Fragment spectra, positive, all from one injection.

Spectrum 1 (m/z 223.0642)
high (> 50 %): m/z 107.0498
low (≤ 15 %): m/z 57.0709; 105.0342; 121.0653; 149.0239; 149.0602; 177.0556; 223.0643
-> Small ions: 107.0498 C7H7O+, 57.0709 C4H9+. Formula: undetermined. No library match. RT = 1142 s

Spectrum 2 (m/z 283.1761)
high (> 50 %): m/z 81.0708 [C6H9+]; 89.0605 [C4H9O2+]; 95.0863 [C7H11+]; 109.1018 [C8H13+]
mid (15–50 %): m/z 57.0709 [C4H9+]; 67.0553 [C5H7+]; 69.0709 [C5H9+]; 71.0500 [C4H7O+]; 71.0864 [C5H11+]; 83.0864 [C6H11+]; 85.1021 [C6H13+]; 93.0706 [C7H9+]; 97.0656 [C6H9O+]; 97.1019 [C7H13+]; 101.0604 [C5H9O2+]; 111.1173 [C8H15+]; 121.1018 [C9H13+]; 123.1174 [C9H15+]; 133.0864 [C6H13O3+]; 135.1175 [C10H15+]; 149.1331 [C11H17+]; 247.2433; 265.2535
low (≤ 15 %): m/z 55.0552 [C4H7+]; 85.0657 [C5H9O+]; 107.0863 [C8H11+]; 115.0760 [C6H11O2+]; 265.2174
-> Likely formula C12H26O7 ([M+H]+, ion C12H27O7+). RT = 1146 s.
Structure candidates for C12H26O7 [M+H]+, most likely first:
  0.29 Hexaethylene glycol, OCCOCCOCCOCCOCCOCCO
  0.71 not listed

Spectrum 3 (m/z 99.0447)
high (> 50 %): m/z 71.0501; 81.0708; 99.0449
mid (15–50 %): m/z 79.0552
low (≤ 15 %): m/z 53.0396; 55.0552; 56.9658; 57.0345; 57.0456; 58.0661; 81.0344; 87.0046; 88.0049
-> Best ion formula, uncertain: C5H7O2+. RT = 1129 s

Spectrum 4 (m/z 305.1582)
high (> 50 %): m/z 305.1579 [C12H26NaO7+ (precursor)]
mid (15–50 %): m/z 111.1175 [C8H15+]
low (≤ 15 %): m/z 54.0234; 55.0554 [C4H7+]; 57.0708 [C4H9+]; 59.0399; 69.0708 [C5H9+]; 81.0705 [C6H9+]; 95.0861 [C7H11+]; 109.1020 [C8H13+]; 112.1205; 119.0857 [C9H11+]; 121.0653 [C8H9O+]; 121.1019 [C9H13+]; 125.0964 [C8H13O+]; 149.0597 [C9H9O2+]; 173.0605; 180.1024; 259.0598; 287.0555; 287.2005
-> Best ion formula, uncertain: C12H26NaO7+. This ion alone may not settle the call. RT = 1137 s

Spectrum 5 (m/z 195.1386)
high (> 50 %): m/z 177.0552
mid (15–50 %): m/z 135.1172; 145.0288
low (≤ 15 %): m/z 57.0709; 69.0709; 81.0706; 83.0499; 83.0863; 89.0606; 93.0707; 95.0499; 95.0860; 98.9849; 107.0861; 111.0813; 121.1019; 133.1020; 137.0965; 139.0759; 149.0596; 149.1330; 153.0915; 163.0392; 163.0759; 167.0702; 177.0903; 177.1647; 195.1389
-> Likely formula C12H18O2 ([M+H]+, ion C12H19O2+). Some main peaks are unassigned, so the spectrum may be mixed. RT = 1139 s

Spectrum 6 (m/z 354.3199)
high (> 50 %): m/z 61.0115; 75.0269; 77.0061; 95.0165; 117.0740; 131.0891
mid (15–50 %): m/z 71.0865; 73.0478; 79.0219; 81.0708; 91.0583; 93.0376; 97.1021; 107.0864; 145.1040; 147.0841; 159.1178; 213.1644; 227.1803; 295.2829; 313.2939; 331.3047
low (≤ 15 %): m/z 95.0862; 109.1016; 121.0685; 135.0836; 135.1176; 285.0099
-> Small ions: 135.1176 C10H15+, 109.1016 C8H13+, 107.0864 C8H11+, 97.1021 C7H13+, 95.0862 C7H11+, 81.0708 C6H9+, 71.0865 C5H11+. Formula: undetermined. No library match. RT = 1150 s

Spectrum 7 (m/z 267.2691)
high (> 50 %): m/z 81.0708 [C6H9+]; 83.0863 [C6H11+]; 95.0863 [C7H11+]; 109.1018 [C8H13+]
mid (15–50 %): m/z 57.0710 [C4H9+]; 67.0553 [C5H7+]; 69.0710 [C5H9+]; 71.0503 [C4H7O+]; 97.1019 [C7H13+]; 98.9848; 123.1173 [C9H15+]
low (≤ 15 %): m/z 55.0553 [C4H7+]; 71.0863 [C5H11+]; 85.1024 [C6H13+]; 93.0709 [C7H9+]; 97.0659 [C6H9O+]; 99.0815 [C6H11O+]; 107.0866 [C8H11+]; 111.1180 [C8H15+]; 119.0860; 121.1022 [C9H13+]; 123.0814; 137.1337 [C10H17+]; 147.1174; 151.1123; 225.1861; 249.1868; 249.2582 [C18H33+ (H2O lost)]
-> Tentatively the lipid FOH 18:2 (C18H34O, [M+H]+). RT = 1132 s

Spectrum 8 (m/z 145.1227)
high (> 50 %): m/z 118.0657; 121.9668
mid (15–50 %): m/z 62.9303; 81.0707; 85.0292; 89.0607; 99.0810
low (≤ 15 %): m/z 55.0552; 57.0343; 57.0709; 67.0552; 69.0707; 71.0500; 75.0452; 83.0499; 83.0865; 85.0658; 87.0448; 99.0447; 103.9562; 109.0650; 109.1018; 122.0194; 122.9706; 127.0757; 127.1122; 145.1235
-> Likely formula C8H16O2 ([M+H]+, ion C8H17O2+). Some main peaks are unassigned, so the spectrum may be mixed. RT = 1130 s

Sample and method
Source: Mus musculus
Instrument: Q-Exactive
Study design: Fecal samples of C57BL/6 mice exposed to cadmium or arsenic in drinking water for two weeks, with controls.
Run details: medium: drinking water; method: nanoLC Q-Exactive positive DDA; strain: C57BL/6; time: 2 weeks exposure; material: feces
Study: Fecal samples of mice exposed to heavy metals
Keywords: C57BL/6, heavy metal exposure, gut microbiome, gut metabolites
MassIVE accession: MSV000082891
